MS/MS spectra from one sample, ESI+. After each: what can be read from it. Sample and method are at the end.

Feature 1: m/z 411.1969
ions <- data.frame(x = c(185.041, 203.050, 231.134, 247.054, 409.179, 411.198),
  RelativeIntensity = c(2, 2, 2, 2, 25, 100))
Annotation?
Tentative composition C19H32NaO8+. This scan alone may not settle the call. RT 138 s.

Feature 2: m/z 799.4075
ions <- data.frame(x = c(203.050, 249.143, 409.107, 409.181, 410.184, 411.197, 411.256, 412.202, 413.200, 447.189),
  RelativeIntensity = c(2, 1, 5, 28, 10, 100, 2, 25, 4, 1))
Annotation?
Tentative composition C38H64NaO16+. (p = 0.73). RT 138 s.

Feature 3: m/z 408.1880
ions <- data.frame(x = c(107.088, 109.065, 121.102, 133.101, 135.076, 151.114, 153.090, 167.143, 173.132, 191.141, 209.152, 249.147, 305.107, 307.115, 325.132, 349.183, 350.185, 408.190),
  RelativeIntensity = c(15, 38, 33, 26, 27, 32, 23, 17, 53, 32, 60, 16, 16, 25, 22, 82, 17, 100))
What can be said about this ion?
By mass alone: 133.101 C10H13+, 121.102 C9H13+. Formula: undetermined. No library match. RT 140 s.

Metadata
Organism: Capsicum annuum
Acquired on: maXis
Material: leaf
Method: maXis QTOF, C18, positive mode
Dataset: 3D Nightshade MaXis
